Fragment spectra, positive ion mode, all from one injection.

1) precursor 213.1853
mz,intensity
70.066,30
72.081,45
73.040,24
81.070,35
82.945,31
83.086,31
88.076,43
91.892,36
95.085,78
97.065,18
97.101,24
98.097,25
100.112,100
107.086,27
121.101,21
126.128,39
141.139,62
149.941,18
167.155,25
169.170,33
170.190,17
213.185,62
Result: Low-mass fragments fit 169.170 C10H21N2+, 167.155 C10H19N2+, 141.139 C8H17N2+, 97.101 C7H13+, 97.065 C6H9O+, 95.085 C7H11+, 83.086 C6H11+, 81.070 C6H9+. RT = 4.7 min

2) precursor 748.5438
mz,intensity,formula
55.055,14,C4H7+
57.070,22,C4H9+
59.050,18,C3H7O+
83.086,8,C6H11+
87.080,14,C5H11O+
89.060,100,C4H9O2+
91.892,12,
101.096,34,C6H13O+
103.076,8,C5H11O2+
145.123,38,C8H17O2+
147.102,10,C7H15O3+
159.138,9,C9H19O2+
189.149,18,C10H21O3+
378.973,7,
384.769,8,
413.829,8,
467.127,7,
474.701,7,
522.370,8,
612.027,7,
630.105,7,
723.466,8,
Result: Ion C36H78NO14+, likely [M+NH4]+ of C36H74O14; structure open. Likely class: Organooxygen compounds. This scan alone may not settle the call. RT = 4.7 min

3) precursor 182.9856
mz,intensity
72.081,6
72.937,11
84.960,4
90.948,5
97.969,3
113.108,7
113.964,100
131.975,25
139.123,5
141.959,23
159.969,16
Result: Likely inorganic or metal-containing ion. RT = 4.7 min

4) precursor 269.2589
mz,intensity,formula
55.055,9,C4H7+
57.070,13,C4H9+
60.045,7,C2H6NO+
61.040,17,
69.070,28,C5H9+
71.086,6,C5H11+ (loss of C11H22N2O)
72.045,5,C3H6NO+ (loss of C13H27N)
73.040,74,C2H5N2O+ (loss of C14H28)
80.948,8,
82.945,3,
83.086,25,C6H11+ (loss of C10H22N2O)
84.089,4,
85.101,4,C6H13+ (loss of C10H20N2O)
91.890,3,
91.893,3,
97.101,15,C7H13+ (loss of C9H20N2O)
111.117,8,C8H15+ (loss of C8H18N2O)
135.003,6,
153.091,3,
175.140,3,
226.253,14,C15H32N+ (loss of HNCO)
269.259,100,C16H33N2O+ (precursor)
Result: Ion C16H33N2O+, likely [M+H]+ of C16H32N2O; structure open. RT = 4.7 min

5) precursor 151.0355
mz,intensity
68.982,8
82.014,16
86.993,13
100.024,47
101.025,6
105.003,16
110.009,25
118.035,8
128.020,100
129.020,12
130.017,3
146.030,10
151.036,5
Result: Likely magnesium adduct ion: MgC5H7N2O2+. RT = 4.7 min

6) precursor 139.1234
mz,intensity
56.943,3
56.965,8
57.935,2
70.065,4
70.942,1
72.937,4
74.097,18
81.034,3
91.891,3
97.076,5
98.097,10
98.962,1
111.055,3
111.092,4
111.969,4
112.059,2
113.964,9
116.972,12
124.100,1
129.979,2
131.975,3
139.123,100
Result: Tentative composition C8H15N2+. May be an in-source fragment. RT = 4.8 min

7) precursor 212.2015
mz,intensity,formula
69.070,9,C5H9+ (loss of C8H17NO)
72.081,9,C4H10N+ (loss of C9H16O)
73.040,6,
81.070,19,C6H9+ (loss of C7H17NO)
82.945,11,
83.086,11,C6H11+ (loss of C7H15NO)
88.076,14,C4H10NO+ (loss of C9H16)
88.953,11,
93.070,7,C7H9+ (loss of C6H17NO)
95.086,23,C7H11+ (loss of C6H15NO)
96.081,11,C6H10N+ (loss of C7H16O)
97.102,12,C7H13+ (loss of C6H13NO)
98.097,15,C6H12N+ (loss of C7H14O)
100.112,7,C6H14N+ (loss of C7H12O)
109.102,8,C8H13+ (loss of C5H13NO)
126.128,25,C8H16N+ (loss of C5H10O)
135.117,6,C10H15+ (loss of C3H11NO)
141.139,24,
147.990,9,
167.155,22,
177.165,6,C13H21+ (loss of H2O + NH3)
212.202,100,C13H26NO+ (precursor)
Result: Ion C13H26NO+, likely [M+H]+ of C13H25NO; structure open. RT = 4.7 min.
Structure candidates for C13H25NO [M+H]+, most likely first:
N-Ethyl-4-menthane-3-carboxamide, CCNC(=O)C1CC(C)CCC1C(C)C, p=0.33
N-undec-10-enylacetamide, C=CCCCCCCCCCNC(C)=O, p=0.04
none of these, p=0.63

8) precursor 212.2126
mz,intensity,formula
55.055,15,C4H7+ (loss of C8H19N3)
57.070,17,C4H9+ (loss of C8H17N3)
69.070,15,C5H9+ (loss of C7H17N3)
70.065,19,C4H8N+ (loss of C8H18N2)
72.081,36,C4H10N+ (loss of C8H16N2)
82.945,53,
83.086,18,C6H11+ (loss of C6H15N3)
88.076,51,
88.953,39,
91.893,16,
95.086,21,C7H11+ (loss of C5H15N3)
96.081,61,C6H10N+ (loss of C6H16N2)
97.101,22,C7H13+ (loss of C5H13N3)
98.097,27,C6H12N+ (loss of C6H14N2)
100.112,43,C6H14N+ (loss of C6H12N2)
121.101,19,
126.128,64,C8H16N+ (loss of C4H10N2)
141.139,67,C8H17N2+ (loss of C4H9N)
167.154,76,C10H19N2+ (loss of C2H7N)
168.157,15,
169.170,22,C10H21N2+ (loss of C2H5N)
212.212,100,C12H26N3+ (precursor)
Result: Ion C12H26N3+, likely [M+H]+ of C12H25N3; structure open. RT = 4.8 min

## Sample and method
Sample origin: Homo sapiens
MS platform: Q Exactive
Study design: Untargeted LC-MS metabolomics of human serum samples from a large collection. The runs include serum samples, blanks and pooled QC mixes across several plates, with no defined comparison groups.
Material: serum
Dataset: U19 T1000 Serum Untargeted Metabolomics
